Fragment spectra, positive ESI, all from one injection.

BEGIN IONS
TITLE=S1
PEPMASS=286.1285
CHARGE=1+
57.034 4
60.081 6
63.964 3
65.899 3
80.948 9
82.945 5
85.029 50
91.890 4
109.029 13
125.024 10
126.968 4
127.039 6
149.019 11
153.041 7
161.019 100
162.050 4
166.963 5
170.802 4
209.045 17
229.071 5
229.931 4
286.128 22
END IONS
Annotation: Ion formula C13H20NO6+; adduct and structure open. This scan alone may not settle the call. Some main peaks are unassigned, so the spectrum may be mixed. Retention 0.4 min.

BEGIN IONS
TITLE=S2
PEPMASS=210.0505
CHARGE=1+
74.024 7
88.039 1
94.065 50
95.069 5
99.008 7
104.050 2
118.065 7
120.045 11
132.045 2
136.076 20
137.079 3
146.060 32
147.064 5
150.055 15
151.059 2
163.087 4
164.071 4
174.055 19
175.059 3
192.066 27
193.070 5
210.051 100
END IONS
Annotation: Low-mass fragments fit 99.008 C4H3O3+, 74.024 C2H4NO2+. Retention 0.5 min.

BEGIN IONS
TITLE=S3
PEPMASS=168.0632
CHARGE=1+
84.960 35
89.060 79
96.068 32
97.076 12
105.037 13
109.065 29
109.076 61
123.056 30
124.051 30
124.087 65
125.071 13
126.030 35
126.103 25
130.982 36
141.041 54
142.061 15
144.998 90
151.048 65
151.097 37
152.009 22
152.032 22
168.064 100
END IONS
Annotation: Ion formula C6H11NNaO3+; adduct and structure open. Another ion of the same compound would help confirm this. Some main peaks are unassigned, so the spectrum may be mixed. Retention 0.4 min.

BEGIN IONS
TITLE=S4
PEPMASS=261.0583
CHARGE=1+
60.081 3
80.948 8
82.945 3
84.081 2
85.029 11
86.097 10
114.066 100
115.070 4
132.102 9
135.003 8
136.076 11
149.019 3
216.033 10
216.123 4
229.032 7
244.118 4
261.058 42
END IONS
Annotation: Low-mass fragments fit 114.066 C4H8N3O+, 85.029 C4H5O2+. Retention 0.4 min.

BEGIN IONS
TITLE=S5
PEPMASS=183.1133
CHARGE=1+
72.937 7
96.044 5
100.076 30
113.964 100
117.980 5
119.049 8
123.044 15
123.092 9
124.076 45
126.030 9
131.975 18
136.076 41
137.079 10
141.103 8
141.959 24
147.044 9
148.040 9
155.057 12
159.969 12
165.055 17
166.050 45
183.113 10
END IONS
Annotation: Ion formula C9H15N2O2+; adduct and structure open. This scan alone may not settle the call. Some main peaks are unassigned, so the spectrum may be mixed. Retention 0.4 min.

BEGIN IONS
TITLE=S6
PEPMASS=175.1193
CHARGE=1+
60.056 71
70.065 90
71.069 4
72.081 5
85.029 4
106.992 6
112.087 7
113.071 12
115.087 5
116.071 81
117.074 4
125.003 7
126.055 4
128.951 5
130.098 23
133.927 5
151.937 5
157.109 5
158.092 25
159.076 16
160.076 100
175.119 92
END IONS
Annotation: [M+H]+ of C6H14N4O2, probably Arginine, NC(N)=NCCCC(N)C(=O)O. Confidence 0.79. Retention 0.4 min.
Assigned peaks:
m/z 70.065 C4H8N+
m/z 72.081 C4H10N+
m/z 85.029 C4H5O2+ (C2H10N4 lost)
m/z 112.087 C5H10N3+ (CH5NO2 lost)
m/z 113.071 C5H9N2O+ (CH6N2O lost)
m/z 115.087 C5H11N2O+ (CH4N2O lost)
m/z 116.071 C5H10NO2+ (CH5N3 lost)
m/z 130.098 C5H12N3O+ (CH3NO lost)
m/z 157.109 C6H13N4O+ (H2O lost)
m/z 158.092 C6H12N3O2+ (NH3 lost)
m/z 175.119 precursor
Possible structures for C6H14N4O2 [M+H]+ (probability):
Arginine, NC(N)=NCCCC(N)C(=O)O 79%
something else 21%

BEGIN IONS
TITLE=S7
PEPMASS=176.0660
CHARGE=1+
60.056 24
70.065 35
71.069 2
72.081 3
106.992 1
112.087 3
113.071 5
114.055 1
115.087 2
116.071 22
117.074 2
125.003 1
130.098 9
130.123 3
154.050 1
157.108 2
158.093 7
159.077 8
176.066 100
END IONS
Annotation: Low-mass fragments fit 113.071 C5H9N2O+. Retention 0.4 min.

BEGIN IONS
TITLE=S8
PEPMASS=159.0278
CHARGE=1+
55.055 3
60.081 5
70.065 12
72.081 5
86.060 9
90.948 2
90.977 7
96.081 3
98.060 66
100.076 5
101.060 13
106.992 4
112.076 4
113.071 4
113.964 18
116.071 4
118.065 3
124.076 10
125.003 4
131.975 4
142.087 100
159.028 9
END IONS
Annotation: Ion formula probably C5H4N4NaO+. Another ion of the same compound would help confirm this. Some main peaks are unassigned, so the spectrum may be mixed. Retention 0.4 min.

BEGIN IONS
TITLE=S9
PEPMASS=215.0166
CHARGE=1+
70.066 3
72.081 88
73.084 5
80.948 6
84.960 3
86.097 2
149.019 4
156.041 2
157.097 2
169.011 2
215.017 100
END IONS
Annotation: Ion formula probably C6H8NaO7+. This scan alone may not settle the call. Retention 0.3 min.

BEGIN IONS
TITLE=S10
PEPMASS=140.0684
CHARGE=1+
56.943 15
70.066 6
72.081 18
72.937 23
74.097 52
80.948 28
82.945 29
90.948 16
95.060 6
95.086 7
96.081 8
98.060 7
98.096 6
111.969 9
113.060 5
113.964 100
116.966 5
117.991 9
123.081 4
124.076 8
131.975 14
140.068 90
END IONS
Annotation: Likely inorganic or metal-containing ion. This scan alone may not settle the call. Confidence 0.78. Retention 0.4 min.

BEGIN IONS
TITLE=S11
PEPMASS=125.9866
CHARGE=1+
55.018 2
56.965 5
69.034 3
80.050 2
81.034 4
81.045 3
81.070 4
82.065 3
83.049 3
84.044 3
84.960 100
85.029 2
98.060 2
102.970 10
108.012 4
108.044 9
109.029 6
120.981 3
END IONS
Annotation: Probably not a sample metabolite as such: calcium adduct ion, CaC3H4NO2+. Confidence 0.65. Retention 0.5 min.

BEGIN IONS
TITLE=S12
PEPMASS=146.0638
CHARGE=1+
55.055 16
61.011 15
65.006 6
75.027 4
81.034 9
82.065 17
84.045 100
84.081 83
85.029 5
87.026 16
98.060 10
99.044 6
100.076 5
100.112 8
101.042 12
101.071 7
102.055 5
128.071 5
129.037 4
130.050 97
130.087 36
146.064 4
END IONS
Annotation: Ion formula probably C6H12NOS+. Confidence 0.70. Retention 0.5 min.
Assigned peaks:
m/z 55.055 C4H7+ (C2H5NOS lost)
m/z 61.011 C2H5S+ (C4H7NO lost)
m/z 65.006 CH5OS+ (C5H7N lost)
m/z 75.027 C3H7S+ (C3H5NO lost)
m/z 81.034 C5H5O+ (CH7NS lost)
m/z 82.065 C5H8N+ (CH4OS lost)
m/z 84.045 C4H6NO+ (C2H6S lost)
m/z 84.081 C5H10N+ (CH2OS lost)
m/z 87.026 C4H7S+ (C2H5NO lost)
m/z 98.060 C5H8NO+ (CH4S lost)
m/z 100.076 C5H10NO+ (CH2S lost)
m/z 101.042 C5H9S+ (CH3NO lost)
m/z 129.037 C6H9OS+ (NH3 lost)
m/z 146.064 precursor
Possible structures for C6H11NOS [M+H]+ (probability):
5-methylsulfinylpentyl nitrile, C[S+]([O-])CCCCC#N 13%
something else 87%

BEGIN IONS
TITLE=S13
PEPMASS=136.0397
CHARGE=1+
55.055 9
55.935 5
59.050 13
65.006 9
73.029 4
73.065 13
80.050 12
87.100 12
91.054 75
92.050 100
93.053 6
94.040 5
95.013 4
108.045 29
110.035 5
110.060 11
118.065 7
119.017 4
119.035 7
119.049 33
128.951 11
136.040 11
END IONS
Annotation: Ion formula probably C7H6NO2+. Retention 0.4 min.

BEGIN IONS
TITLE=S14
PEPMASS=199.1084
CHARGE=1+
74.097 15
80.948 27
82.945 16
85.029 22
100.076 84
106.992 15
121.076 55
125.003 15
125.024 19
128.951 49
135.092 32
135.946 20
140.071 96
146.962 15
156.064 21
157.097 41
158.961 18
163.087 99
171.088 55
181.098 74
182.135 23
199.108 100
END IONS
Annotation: C9H15N2O3+; most likely C9H14N2O3 as [M+H]+. No structure assigned. This scan alone may not settle the call. Confidence 0.83. Retention 0.5 min.
Assigned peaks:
m/z 74.097 C4H12N+
m/z 85.029 C4H5O2+
m/z 100.076 C5H10NO+ (C4H5NO2 lost)
m/z 121.076 C7H9N2+ (C2H6O3 lost)
m/z 125.024 C6H5O3+ (C3H10N2 lost)
m/z 135.092 C8H11N2+ (CH2O2 + H2O lost)
m/z 140.071 C7H10NO2+ (C2H5NO lost)
m/z 157.097 C7H13N2O2+ (C2H2O lost)
m/z 163.087 C9H11N2O+ (2 H2O lost)
m/z 181.098 C9H13N2O2+ (H2O lost)
m/z 199.108 precursor
Possible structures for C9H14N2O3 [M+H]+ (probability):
2-Methyl-3-(2',3',4'-trihydroxybutyl)pyrazine, Cc1nccnc1CC(O)C(O)CO 20%
4-(6-methylpyrazin-2-yl)butane-1,2,3-triol, Cc1cncc(CC(O)C(O)CO)n1 14%
something else 66%

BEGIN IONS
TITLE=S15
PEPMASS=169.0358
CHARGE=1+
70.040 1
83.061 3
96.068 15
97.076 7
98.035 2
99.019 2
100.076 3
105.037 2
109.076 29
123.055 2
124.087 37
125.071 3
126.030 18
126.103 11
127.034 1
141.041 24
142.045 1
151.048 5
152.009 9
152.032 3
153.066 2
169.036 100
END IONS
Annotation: Ion formula C5H5N4O3+; adduct and structure open. Retention 0.3 min.

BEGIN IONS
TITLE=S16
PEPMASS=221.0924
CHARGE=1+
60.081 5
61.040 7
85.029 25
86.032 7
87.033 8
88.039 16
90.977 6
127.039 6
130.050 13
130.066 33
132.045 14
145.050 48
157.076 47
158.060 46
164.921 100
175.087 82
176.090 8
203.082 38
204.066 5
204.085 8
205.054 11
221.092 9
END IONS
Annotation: C11H13N2O3+; most likely C11H12N2O3 as [M+H]+. No structure assigned. Confidence 0.96. Retention 0.4 min.
Assigned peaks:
m/z 85.029 C4H5O2+
m/z 88.039 C3H6NO2+
m/z 127.039 C6H7O3+ (C5H6N2 lost)
m/z 130.050 C5H8NO3+ (C6H5N lost)
m/z 130.066 C9H8N+ (C2H5NO3 lost)
m/z 132.045 C8H6NO+ (C3H7NO2 lost)
m/z 157.076 C10H9N2+ (CH2O2 + H2O lost)
m/z 158.060 C10H8NO+ (CH5NO2 lost)
m/z 175.087 C10H11N2O+ (CH2O2 lost)
m/z 203.082 C11H11N2O2+ (H2O lost)
m/z 204.066 C11H10NO3+ (NH3 lost)
m/z 221.092 precursor
Possible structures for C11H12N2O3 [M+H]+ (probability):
Oxindolylalanine, NC(CC1C(=O)Nc2ccccc21)C(=O)O 33%
O=C(O)C1CC2(O)c3ccccc3NC2N1 12%
O=CC1CC2(O)c3ccccc3NC2(O)N1 5%
something else 50%

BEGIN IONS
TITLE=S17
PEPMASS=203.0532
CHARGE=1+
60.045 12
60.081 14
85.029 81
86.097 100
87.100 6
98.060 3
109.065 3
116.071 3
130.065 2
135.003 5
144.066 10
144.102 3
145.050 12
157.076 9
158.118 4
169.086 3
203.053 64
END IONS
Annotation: Low-mass fragments fit 157.076 C10H9N2+, 85.029 C4H5O2+, 60.045 C2H6NO+. Commonly read as 85.029 (the acylcarnitine marker), though other structures fit. Retention 0.4 min.

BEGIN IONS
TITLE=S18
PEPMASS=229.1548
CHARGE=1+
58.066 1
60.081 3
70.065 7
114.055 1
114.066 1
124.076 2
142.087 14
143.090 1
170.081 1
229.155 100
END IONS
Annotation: [M]+ of C11H21N2O3, probably Tmap, CC(C(=O)N1CCCC1C(=O)[O-])[N+](C)(C)C. Confidence 0.71. Retention 0.4 min.
Assigned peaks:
m/z 58.066 C3H8N+
m/z 60.081 C3H10N+ protonated trimethylamine
m/z 70.065 C4H8N+ pyrrolinium (proline/pyrrolidine immonium)
m/z 114.055 C5H8NO2+
m/z 124.076 C7H10NO+
m/z 142.087 C7H12NO2+ (C4H9NO lost)
m/z 170.081 C8H12NO3+ (C3H9N lost)
m/z 229.155 precursor
Possible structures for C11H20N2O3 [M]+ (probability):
Tmap, CC(C(=O)N1CCCC1C(=O)[O-])[N+](C)(C)C 71%
something else 29%

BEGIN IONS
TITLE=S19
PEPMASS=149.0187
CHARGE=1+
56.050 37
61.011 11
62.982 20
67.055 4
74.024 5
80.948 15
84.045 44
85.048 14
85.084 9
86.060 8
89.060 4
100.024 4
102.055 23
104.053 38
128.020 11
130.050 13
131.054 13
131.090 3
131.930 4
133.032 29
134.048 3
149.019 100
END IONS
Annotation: Low-mass fragments fit 74.024 C2H4NO2+. Retention 0.4 min.

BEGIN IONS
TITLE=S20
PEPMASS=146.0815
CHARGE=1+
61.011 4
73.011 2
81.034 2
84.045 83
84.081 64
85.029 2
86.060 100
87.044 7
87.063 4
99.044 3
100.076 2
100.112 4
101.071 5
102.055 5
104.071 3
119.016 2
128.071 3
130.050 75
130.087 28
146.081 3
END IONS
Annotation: [M+H]+ of C6H11NO3, probably 4-acetamidobutanoate, CC(=O)NCCCC(=O)O. Confidence 0.82. Retention 0.4 min.
Assigned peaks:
m/z 84.045 C4H6NO+ (C2H6O2 lost)
m/z 84.081 C5H10N+ (CH2O3 lost)
m/z 86.060 C4H8NO+ (C2H4O2 lost)
m/z 87.044 C4H7O2+ (C2H5NO lost)
m/z 102.055 C4H8NO2+ (C2H4O lost)
m/z 130.050 C5H8NO3+ (CH4 lost)
m/z 146.081 precursor
Possible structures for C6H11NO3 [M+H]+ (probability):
4-acetamidobutanoate, CC(=O)NCCCC(=O)O 82%
something else 18%

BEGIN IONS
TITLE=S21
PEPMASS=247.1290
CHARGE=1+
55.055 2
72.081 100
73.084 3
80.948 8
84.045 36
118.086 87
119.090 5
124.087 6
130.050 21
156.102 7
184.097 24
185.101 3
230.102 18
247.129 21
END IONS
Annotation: [M+H]+ of C10H18N2O5, probably gamma-glutamylvaline, CC(C)C(NC(=O)CCC(N)C(=O)O)C(=O)O. Class: Carboxylic acids and derivatives. Confidence 0.70. Retention 0.5 min.
Assigned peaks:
m/z 72.081 C4H10N+ valine immonium
m/z 84.045 C4H6NO+
m/z 118.086 C5H12NO2+
m/z 130.050 C5H8NO3+
m/z 156.102 C8H14NO2+ (C2H5NO3 lost)
m/z 184.097 C9H14NO3+ (CH5NO2 lost)
m/z 230.102 C10H16NO5+ (NH3 lost)
m/z 247.129 precursor
Possible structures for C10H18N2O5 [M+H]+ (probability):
gamma-glutamylvaline, CC(C)C(NC(=O)CCC(N)C(=O)O)C(=O)O 70%
2-amino-5-[[(1S)-1-carboxybutyl]amino]-5-oxopentanoic acid, CCCC(NC(=O)CCC(N)C(=O)O)C(=O)O 4%
something else 26%

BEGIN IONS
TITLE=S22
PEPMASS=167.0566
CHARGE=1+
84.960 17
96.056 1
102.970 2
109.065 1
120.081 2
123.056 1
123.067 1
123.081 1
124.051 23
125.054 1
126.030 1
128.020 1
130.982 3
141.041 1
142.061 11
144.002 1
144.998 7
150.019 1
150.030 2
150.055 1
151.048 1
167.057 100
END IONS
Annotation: C6H7N4O2+; most likely C6H6N4O2 as [M+H]+. No structure assigned. Retention 0.4 min.

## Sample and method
Sample origin: Homo sapiens
Instrument: Q Exactive
Study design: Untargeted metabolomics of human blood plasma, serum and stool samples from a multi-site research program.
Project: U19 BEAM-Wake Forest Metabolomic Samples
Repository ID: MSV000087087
